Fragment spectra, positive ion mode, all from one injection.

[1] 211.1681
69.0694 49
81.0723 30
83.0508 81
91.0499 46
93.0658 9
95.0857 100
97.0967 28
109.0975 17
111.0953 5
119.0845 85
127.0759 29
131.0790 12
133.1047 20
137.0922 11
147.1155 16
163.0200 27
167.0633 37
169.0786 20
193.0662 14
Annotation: Ion formula probably C13H23O2+. RT 1196 s.

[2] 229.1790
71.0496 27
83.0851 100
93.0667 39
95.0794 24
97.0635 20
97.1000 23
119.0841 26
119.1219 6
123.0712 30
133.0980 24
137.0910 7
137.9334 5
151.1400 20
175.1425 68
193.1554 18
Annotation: Ion formula probably C13H25O3+. RT 1200 s.

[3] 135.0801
75.9402 23
91.0567 65
107.0869 100 C8H11+
Annotation: Likely formula C9H10O ([M+H]+, ion C9H11O+). RT 1200 s.
Structure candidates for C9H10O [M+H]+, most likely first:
  2,4-Dimethylbenzaldehyde, Cc1ccc(C=O)c(C)c1 30%
  3,4-Dimethylbenzaldehyde, Cc1ccc(C=O)cc1C 12%
  5-methyltricyclo[4.1.0.01,3]hept-4-ene-4-carbaldehyde, CC1=C(C=O)C2CC23CC13 9%
  none of these 49%

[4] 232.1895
55.0527 31 C4H7+
59.0331 59
60.0449 40 C2H6NO+
67.0558 22 C5H7+
69.0694 38 C5H9+
72.0446 100 C3H6NO+
83.0894 4
91.0546 29 C7H7+
108.0903 17
145.1056 7
213.9390 3
Annotation: Ion formula probably C12H26NO3+. A better scan would help confirm this. RT 1203 s.

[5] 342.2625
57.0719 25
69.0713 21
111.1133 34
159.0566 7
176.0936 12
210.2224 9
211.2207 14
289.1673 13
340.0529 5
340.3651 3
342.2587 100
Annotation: Neutral losses: C5H8O4 to 210.2224. Small ions: 69.0713 C5H9+. RT 1213 s.

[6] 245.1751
55.0202 36
55.0537 100 C4H7+
57.0352 21 C3H5O+
69.0694 30 C5H9+
81.0692 13 C6H9+
93.0660 13
95.0870 21 C7H11+
97.1004 39 C7H13+
105.0744 25
107.0851 57 C8H11+
109.0974 41
136.0759 39
137.0945 38
150.1322 13
157.0835 24
167.1118 14
171.1006 50 C9H15O3+
180.1867 15
181.1806 26
191.1305 13
192.1358 28
209.1512 13 C13H21O2+
Annotation: Ion formula probably C13H25O4+. RT 1221 s.

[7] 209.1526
69.0662 45
73.0639 24 C4H9O+
73.0900 7
79.0547 41 C6H7+
83.0860 8 C6H11+
85.0664 33 C5H9O+
91.0505 31
93.0711 70 C7H9+
95.0506 4 C6H7O+
95.0851 48 C7H11+
107.0807 23
109.0614 34
119.0870 50 C9H11+
129.0651 31
131.0837 22 C10H11+
135.1146 56
137.0940 55 C9H13O+
147.1100 27
149.1304 100 C11H17+
167.1377 19
173.1272 34
209.1514 39 precursor
Annotation: Ion formula probably C13H21O2+. RT 1225 s.
Structure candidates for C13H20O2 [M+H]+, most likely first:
  methyl 2-[(4E)-4-pentylidenecyclopent-2-en-1-yl]acetate, CCCCC=C1C=CC(CC(=O)OC)C1 6%
  CCC=CCC1=CCCC1CC(=O)OC 4%
  none of these 90%

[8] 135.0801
55.0133 10
91.0545 58 C7H7+
92.0575 7
105.0679 18 C8H9+
107.0857 100 C8H11+
135.0786 24 precursor
Annotation: Likely formula C9H10O ([M+H]+, ion C9H11O+). Class: Benzene and substituted derivatives. RT 1231 s.
Structure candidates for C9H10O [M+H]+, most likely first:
  3,4-Dimethylbenzaldehyde, Cc1ccc(C=O)cc1C 15%
  2,4-Dimethylbenzaldehyde, Cc1ccc(C=O)c(C)c1 7%
  3,5-Dimethylbenzaldehyde, Cc1cc(C)cc(C=O)c1 4%
  none of these 74%

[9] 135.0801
81.0696 11 C6H9+
91.0523 70 C7H7+
91.6252 5
93.3488 13
107.0849 100 C8H11+
111.6635 6
Annotation: Likely formula C9H10O ([M+H]+, ion C9H11O+). RT 1255 s.
Structure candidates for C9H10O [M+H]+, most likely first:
  2,4-Dimethylbenzaldehyde, Cc1ccc(C=O)c(C)c1 23%
  3,4-Dimethylbenzaldehyde, Cc1ccc(C=O)cc1C 7%
  3,5-Dimethylbenzaldehyde, Cc1cc(C)cc(C=O)c1 4%
  none of these 66%

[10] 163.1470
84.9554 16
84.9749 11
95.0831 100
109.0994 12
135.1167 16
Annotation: Ion formula probably C12H19+. Much of the strong signal is not assigned to this ion. RT 1271 s.

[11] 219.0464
77.0396 100 C6H5+
81.0717 6
105.0652 14
141.0040 17
141.1071 5
147.1218 12
219.0454 25 precursor
Annotation: [M+H]+ of C12H10O2S; best candidate, uncertain: Diphenylsulfone, O=S(=O)(c1ccccc1)c1ccccc1. Class: Benzene and substituted derivatives. RT 1275 s.
Structure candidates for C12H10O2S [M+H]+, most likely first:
  Diphenylsulfone, O=S(=O)(c1ccccc1)c1ccccc1 64%
  none of these 36%

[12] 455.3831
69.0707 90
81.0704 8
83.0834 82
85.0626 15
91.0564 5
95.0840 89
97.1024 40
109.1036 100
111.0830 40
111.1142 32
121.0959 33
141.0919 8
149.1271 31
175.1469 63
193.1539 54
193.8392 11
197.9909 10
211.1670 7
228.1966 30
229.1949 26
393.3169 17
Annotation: Small ions: 97.1024 C7H13+, 81.0704 C6H9+, 69.0707 C5H9+. RT 1329 s.

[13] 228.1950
55.0545 24 C4H7+
57.0709 7 C4H9+
67.0535 19 C5H7+
69.0685 15 C5H9+
71.0484 9 C4H7O+
81.0682 34 C6H9+
83.0854 45 C6H11+
87.0790 8 C5H11O+
93.0696 24 C7H9+
95.0852 100 C7H11+
97.0653 17 C6H9O+
97.0985 13
99.0743 5
109.1007 31 C8H13+
111.0773 5
123.1124 8
125.0953 6 C8H13O+
133.0989 10
147.1146 8
149.1338 4 C11H17+
151.1425 9
175.1438 17
Annotation: Ion formula probably C13H26NO2+. A better scan would help confirm this. RT 1341 s.

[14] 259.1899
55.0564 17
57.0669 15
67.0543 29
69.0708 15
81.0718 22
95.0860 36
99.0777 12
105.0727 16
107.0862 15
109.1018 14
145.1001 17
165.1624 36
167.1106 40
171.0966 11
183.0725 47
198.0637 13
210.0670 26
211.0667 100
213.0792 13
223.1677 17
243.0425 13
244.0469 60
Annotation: The ion is C14H27O4+. A better scan would help confirm this. RT 1352 s.

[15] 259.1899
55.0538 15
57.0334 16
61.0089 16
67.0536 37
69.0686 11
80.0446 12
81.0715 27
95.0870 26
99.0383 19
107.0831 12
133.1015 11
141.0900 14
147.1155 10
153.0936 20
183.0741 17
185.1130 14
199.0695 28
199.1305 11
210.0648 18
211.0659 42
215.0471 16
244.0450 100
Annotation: Ion formula probably C14H27O4+. A better scan would help confirm this. RT 1378 s.

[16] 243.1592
67.0536 15 C5H7+
97.0883 23
109.1024 100 C8H13+
118.0474 34
202.0992 15
227.0683 13
Annotation: Likely formula C13H22O4 ([M+H]+, ion C13H23O4+). A better scan would help confirm this. RT 1409 s.

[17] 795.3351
91.0440 41
105.0698 68 C8H9+
106.8951 5
183.1096 13
233.1494 24 C13H22NaO2+
233.2011 4
404.7824 5
409.1653 100
411.6994 9
737.1506 16
Annotation: [2M+Na]+ of C22H26O6; best candidate, uncertain: Cc1ccc(C2OC3COC(c4ccc(C)cc4)OC3C(C(O)CO)O2)cc1. This ion alone may not settle the call. RT 1447 s.

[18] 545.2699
55.0555 10 C4H7+
57.0354 29
57.0703 50 C4H9+
69.0708 26 C5H9+
71.0855 20 C5H11+
73.0651 6 C4H9O+
81.0687 44 C6H9+
83.0840 7 C6H11+
85.0982 30
95.0835 8 C7H11+
97.0976 6
98.0999 9
98.9831 8 H4O4P+
109.0988 32
111.1153 24 C8H15+
137.1345 17
155.0069 10
173.1408 5
229.2203 19
285.2425 100 C17H33O3+
285.3248 8
481.2567 5 C22H42O9P+
Annotation: A weak lead: LPI 14:0, C23H45O12P, [M+H]+. RT 1457 s.

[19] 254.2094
55.0535 100 C4H7+
81.0695 18 C6H9+
83.0880 45
86.0593 18 C4H8NO+
95.0843 36 C7H11+
124.1094 12
135.1119 29
137.1026 18
139.1092 34
144.0921 5
150.9716 4
152.1434 9 C10H18N+
199.1479 23
236.2002 10 C15H26NO+
Annotation: Ion formula probably C15H28NO2+. This ion alone may not settle the call. RT 1466 s.

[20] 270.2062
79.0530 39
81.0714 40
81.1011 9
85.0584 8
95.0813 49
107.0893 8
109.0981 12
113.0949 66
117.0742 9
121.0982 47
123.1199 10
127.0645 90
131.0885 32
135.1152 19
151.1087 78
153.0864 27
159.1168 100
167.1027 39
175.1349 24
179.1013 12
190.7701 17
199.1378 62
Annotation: Ion formula probably C15H28NO3+. Much of the strong signal is not assigned to this ion. RT 1474 s.

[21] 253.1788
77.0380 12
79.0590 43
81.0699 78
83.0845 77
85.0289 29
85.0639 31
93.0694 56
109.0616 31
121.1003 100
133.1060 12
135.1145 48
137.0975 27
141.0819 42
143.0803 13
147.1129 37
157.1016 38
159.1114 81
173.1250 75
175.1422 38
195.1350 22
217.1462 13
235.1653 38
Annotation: Ion formula probably C15H25O3+. RT 1478 s.

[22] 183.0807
77.0404 12
81.0694 5
97.9729 19
98.0623 16
105.0325 100 C7H5O+ benzoyl
137.0813 19
Annotation: [M+H]+ of C13H10O, probably Benzophenone, O=C(c1ccccc1)c1ccccc1. Class: Benzene and substituted derivatives. RT 1479 s.
Structure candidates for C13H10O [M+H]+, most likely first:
  Benzophenone, O=C(c1ccccc1)c1ccccc1 83%
  none of these 17%

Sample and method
Species: Streptomyces sp.
Instrument: 6530A Q-TOF LC/MS
Latitude and longitude as deposited: 26.59 N, 102.03 W
Project: Mexican Actinobacterial Isolates
Tags: Streptomyces, Nocardia, Natural products
MassIVE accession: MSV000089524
